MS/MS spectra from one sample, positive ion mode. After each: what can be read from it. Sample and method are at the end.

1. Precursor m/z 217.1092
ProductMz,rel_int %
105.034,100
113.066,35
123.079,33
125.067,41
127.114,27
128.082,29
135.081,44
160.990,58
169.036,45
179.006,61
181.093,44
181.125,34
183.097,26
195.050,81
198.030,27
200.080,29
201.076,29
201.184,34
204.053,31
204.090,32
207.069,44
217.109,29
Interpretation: Ion formula probably C10H17O5+. Another ion of the same compound would help confirm this. Much of the strong signal is not assigned to this ion. RT = 73 s

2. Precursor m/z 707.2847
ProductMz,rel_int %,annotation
149.059,11,C7H10NaO2+
163.078,13,C10H11O2+
261.817,11,
279.892,9,
337.109,22,
365.135,100,
366.136,10,
368.388,10,
369.992,10,
381.098,14,
387.019,12,
391.093,11,
393.045,9,
395.120,9,
396.873,11,
399.058,11,
409.048,16,
426.057,11,
434.095,11,
618.975,9,
670.122,12,
705.290,10,
Interpretation: Ion formula probably C40H44NaO10+. Another ion of the same compound would help confirm this. Confidence 0.59. RT = 76 s

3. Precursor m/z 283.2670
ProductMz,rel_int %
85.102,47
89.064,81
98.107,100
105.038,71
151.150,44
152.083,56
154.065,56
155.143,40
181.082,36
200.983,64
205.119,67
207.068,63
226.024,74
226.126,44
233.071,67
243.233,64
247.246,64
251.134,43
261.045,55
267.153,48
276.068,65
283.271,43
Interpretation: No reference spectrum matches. No formula scored well. Neutral losses: 2 H2O to 247.246. Small ions: 151.150 C11H19+. RT = 106 s

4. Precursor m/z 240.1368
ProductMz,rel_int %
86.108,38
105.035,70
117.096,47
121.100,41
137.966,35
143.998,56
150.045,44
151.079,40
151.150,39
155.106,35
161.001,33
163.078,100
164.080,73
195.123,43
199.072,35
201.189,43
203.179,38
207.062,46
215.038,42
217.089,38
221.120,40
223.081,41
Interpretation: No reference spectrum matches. No formula scored well. RT = 110 s

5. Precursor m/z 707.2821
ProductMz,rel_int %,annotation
167.080,13,
217.077,20,
249.043,16,C12H9O6+
264.810,18,
337.105,28,
344.158,14,
356.228,13,
365.136,100,
365.190,13,
372.114,13,
376.953,13,
391.044,25,
407.058,15,
417.090,15,
417.960,13,
453.051,13,
502.100,14,
504.776,16,
530.073,14,
540.919,12,
571.606,17,
585.524,13,
Interpretation: Ion formula probably C40H44NaO10+. Another ion of the same compound would help confirm this. Confidence 0.53. RT = 117 s

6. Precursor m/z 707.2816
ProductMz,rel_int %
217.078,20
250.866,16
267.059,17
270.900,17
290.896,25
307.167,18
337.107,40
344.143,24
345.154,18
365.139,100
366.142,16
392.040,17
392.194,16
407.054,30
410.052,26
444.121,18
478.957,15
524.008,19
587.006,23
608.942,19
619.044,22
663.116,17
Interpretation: Ion formula probably C40H44NaO10+. Another ion of the same compound would help confirm this. RT = 139 s

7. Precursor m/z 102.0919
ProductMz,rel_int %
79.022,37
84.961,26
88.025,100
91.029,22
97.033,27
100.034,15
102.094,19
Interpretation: Ion formula probably C5H12NO+. The call may need more than this one scan. Much of the strong signal is not assigned to this ion. RT = 141 s

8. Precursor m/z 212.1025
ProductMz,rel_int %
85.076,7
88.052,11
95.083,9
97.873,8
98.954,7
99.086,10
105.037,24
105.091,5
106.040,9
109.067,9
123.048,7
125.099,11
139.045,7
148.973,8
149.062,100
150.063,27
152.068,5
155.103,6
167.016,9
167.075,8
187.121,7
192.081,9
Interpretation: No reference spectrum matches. No formula scored well. Small ions: 105.091 C5H13O2+, 85.076 C4H9N2+. RT = 145 s

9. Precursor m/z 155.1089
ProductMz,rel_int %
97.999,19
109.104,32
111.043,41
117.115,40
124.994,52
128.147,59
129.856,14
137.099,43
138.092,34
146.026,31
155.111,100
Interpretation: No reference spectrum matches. No formula scored well. Neutral losses: H2O to 137.099, CH2O2 to 109.104. Small ions: 137.099 C9H13O+. RT = 148 s

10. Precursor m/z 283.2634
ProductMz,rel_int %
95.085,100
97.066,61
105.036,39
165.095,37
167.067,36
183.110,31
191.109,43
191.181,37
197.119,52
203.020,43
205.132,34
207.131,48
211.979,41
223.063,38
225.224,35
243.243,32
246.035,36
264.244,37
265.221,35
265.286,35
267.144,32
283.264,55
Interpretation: Ion formula probably C18H35O2+. Much of the strong signal is not assigned to this ion. RT = 165 s

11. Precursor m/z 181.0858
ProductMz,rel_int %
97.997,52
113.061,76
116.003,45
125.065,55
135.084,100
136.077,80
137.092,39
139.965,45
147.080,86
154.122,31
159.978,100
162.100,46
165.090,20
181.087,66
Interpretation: Ion formula probably C10H13O3+. Another ion of the same compound would help confirm this. RT = 170 s

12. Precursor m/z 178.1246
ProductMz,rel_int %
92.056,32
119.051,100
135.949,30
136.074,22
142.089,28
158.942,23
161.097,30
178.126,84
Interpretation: Ion formula probably C11H16NO+. RT = 171 s

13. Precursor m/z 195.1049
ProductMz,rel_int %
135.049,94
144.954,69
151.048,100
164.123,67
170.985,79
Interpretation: Ion formula probably C11H15O3+. This scan alone may not settle the call. RT = 174 s

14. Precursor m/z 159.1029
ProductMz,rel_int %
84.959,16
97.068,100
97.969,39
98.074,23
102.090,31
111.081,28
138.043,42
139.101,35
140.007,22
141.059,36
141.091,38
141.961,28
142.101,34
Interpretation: Ion formula probably C8H15O3+. Much of the strong signal is not assigned to this ion. RT = 175 s

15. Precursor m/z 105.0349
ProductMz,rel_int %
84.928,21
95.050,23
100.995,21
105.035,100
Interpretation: Ion formula probably C7H5O+. May be an in-source fragment. RT = 203 s

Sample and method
Organism: Homo sapiens
Acquired on: maXis
Study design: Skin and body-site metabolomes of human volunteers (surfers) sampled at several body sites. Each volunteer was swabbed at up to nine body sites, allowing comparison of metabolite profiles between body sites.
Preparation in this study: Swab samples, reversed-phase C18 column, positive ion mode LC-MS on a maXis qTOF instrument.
Method: C18 column, positive mode, maXis
Material: swab, eye
Study: Surferbiome Morocco
MassIVE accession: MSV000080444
